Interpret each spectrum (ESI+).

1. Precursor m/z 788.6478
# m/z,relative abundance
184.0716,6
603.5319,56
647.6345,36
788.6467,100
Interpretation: Best ion formula, uncertain: C45H89NO7P+. What was isolated is the M+2 isotope of that ion. It comes off at 8.6 min.

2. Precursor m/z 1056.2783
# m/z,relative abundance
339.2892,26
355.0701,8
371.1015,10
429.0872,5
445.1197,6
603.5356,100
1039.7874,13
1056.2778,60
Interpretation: Likely siloxane background ion. A better scan would help confirm this. It comes off at 8.6 min.

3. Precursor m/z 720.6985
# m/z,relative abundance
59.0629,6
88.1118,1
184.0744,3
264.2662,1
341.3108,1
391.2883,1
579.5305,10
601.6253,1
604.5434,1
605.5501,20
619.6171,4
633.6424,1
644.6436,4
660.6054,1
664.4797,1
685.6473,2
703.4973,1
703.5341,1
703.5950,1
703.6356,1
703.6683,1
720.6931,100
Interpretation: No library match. Ranked ion formulas (unconfirmed): C45H90N3O3+ (score 0.54, explains 60%). If right, neutral C45H89N3O3, [M+H]+. It comes off at 8.7 min.

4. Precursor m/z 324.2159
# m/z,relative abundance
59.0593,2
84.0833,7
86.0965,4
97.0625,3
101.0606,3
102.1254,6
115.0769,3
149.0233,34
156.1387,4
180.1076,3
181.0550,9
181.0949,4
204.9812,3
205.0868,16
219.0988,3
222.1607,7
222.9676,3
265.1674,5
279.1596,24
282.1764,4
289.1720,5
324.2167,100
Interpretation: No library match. Ranked ion formulas (unconfirmed): C18H30NO4+ (score 0.16, explains 43%). By mass alone: 156.1387 C9H18NO+, 101.0606 C5H9O2+, 86.0965 C5H12N+. It comes off at 8.7 min.

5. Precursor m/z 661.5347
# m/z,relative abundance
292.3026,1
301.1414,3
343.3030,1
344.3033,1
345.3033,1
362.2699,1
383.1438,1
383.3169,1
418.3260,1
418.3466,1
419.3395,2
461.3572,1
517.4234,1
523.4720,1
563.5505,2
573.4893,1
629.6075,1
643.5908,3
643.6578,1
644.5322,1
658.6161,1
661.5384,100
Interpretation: Best ion formula, uncertain: C39H74NaO6+. Another ion of the same compound would help confirm this. It comes off at 8.7 min.

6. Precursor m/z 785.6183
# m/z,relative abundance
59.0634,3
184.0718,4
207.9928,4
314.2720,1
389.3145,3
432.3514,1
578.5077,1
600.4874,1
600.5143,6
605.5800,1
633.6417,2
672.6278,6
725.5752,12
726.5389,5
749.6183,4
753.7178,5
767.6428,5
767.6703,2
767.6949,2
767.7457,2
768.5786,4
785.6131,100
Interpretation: Fragments: 726.5389 C41H77NO7P+, 600.5143 C35H71NO4P+. Probably PC O-36:4, C44H82NO7P, as [M+NH4]+. It comes off at 8.9 min.

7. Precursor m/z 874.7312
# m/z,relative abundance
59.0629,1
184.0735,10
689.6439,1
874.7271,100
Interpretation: Fragment formulas: 689.6439 C45H85O4+, 184.0735 C5H15NO4P+. Best ion formula, uncertain: C50H101NO8P+. Class: Glycerophospholipids. It comes off at 9.0 min.

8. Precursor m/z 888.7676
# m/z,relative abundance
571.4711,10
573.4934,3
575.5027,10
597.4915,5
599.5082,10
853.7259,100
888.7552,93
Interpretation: C55H102NO7+; most likely C55H98O7 as [M+NH4]+. No structure assigned. It comes off at 9.0 min.

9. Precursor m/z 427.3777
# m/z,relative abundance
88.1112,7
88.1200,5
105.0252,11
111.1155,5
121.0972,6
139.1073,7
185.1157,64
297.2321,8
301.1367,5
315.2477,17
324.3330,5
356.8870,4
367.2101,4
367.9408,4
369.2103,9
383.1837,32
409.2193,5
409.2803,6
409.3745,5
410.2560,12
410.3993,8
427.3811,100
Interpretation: C26H51O4+; most likely C26H50O4 as [M+H]+. No structure assigned. It comes off at 9.2 min.

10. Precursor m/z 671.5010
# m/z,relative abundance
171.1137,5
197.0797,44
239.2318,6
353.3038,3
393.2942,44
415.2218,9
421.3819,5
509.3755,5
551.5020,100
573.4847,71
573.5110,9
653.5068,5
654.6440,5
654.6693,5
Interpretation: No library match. Ranked ion formulas (unconfirmed): C40H67N2O6+ (score 0.18, explains 84%). It comes off at 9.5 min.

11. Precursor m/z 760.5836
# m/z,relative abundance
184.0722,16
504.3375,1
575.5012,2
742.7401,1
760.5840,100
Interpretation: Fragment formulas: 575.5012 C37H67O4+, 184.0722 C5H15NO4P+. C42H83NO8P+; most likely C42H82NO8P as [M+H]+. No structure assigned. It comes off at 9.5 min.

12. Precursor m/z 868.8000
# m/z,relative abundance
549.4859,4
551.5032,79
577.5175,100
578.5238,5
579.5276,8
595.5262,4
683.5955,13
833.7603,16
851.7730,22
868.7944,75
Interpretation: Fragments: 851.7730 C53H103O7+, 551.5032 C35H67O4+. Best ion formula, uncertain: C53H106NO7+. Class: Glycerolipids. It comes off at 9.6 min.

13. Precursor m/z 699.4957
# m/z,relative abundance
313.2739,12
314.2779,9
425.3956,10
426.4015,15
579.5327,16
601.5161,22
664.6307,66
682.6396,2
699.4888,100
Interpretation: Best ion formula, uncertain: C37H73NaO8P+. A better scan would help confirm this. It comes off at 9.6 min.

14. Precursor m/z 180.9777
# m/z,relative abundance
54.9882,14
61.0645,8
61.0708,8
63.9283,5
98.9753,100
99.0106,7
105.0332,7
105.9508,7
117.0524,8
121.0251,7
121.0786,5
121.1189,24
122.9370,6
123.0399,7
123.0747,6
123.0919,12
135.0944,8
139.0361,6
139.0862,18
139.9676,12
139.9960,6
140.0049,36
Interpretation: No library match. Formula: undetermined. It comes off at 9.8 min.

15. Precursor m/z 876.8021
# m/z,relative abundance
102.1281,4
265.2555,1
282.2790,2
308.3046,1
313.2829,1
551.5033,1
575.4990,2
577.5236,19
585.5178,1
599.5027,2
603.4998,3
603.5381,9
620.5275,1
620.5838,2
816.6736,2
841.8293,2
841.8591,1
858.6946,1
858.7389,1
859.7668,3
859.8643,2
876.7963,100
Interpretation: Composition C55H106NO6+; not identified further. It comes off at 9.8 min.

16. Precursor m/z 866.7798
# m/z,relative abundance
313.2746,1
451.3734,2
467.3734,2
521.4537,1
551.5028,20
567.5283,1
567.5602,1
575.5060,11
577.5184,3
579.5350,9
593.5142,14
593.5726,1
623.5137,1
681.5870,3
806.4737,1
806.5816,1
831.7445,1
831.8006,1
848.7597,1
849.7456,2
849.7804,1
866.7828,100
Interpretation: Assigned ions: 593.5142 C37H69O5+, 579.5350 C37H71O4+, 551.5028 C35H67O4+. Best ion formula, uncertain: C53H104NO7+. It comes off at 9.9 min.

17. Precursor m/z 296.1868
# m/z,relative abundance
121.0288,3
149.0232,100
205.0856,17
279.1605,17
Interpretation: [M+NH4]+ of C16H22O4; probably Dibutyl phthalate, CCCCOC(=O)c1ccccc1C(=O)OCCCC or a near isomer. Class: Benzene and substituted derivatives. It comes off at 10.0 min.
Chance of each structure for C16H22O4 [M+NH4]+: Dibutyl phthalate, CCCCOC(=O)c1ccccc1C(=O)OCCCC: 45% | Diisobutyl phthalate, CC(C)COC(=O)c1ccccc1C(=O)OCC(C)C: 3% | not listed: 52%

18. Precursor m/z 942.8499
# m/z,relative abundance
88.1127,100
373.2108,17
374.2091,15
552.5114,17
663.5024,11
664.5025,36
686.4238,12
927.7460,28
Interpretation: Best ion formula, uncertain: C60H112NO6+. Class: Glycerolipids. It comes off at 10.2 min.

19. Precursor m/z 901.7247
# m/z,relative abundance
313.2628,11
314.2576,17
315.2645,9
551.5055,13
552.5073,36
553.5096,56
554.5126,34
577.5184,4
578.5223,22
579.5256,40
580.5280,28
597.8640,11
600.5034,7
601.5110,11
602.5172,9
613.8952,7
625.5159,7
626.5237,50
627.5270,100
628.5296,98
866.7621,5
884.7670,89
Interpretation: Composition C57H98NaO6+; not identified further. Another ion of the same compound would help confirm this. It comes off at 10.3 min.

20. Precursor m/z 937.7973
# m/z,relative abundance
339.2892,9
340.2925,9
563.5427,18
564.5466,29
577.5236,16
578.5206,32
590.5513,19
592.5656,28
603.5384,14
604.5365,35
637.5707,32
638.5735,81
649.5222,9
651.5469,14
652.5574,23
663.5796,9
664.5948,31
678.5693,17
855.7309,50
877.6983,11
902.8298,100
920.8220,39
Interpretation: Composition C59H105N2O6+; not identified further. Another ion of the same compound would help confirm this. It comes off at 10.3 min.

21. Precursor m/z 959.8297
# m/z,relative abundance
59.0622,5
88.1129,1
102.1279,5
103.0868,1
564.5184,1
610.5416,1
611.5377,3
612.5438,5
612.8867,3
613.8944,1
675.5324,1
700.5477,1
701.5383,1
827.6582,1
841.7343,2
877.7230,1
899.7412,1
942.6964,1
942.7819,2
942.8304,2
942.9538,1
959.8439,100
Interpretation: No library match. Formula: undetermined. By mass alone: 103.0868 C4H11N2O+, 102.1279 C6H16N+, 88.1129 C5H14N+. It comes off at 10.4 min.

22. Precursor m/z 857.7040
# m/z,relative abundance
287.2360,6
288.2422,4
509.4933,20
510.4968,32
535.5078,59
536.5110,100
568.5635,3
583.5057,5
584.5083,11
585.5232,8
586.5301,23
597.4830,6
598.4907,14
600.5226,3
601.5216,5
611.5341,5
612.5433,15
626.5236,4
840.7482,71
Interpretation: Best ion formula, uncertain: C57H93O5+. It comes off at 10.5 min.

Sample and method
Method: QTOF positive mode
Run type: pooled QC
Dataset: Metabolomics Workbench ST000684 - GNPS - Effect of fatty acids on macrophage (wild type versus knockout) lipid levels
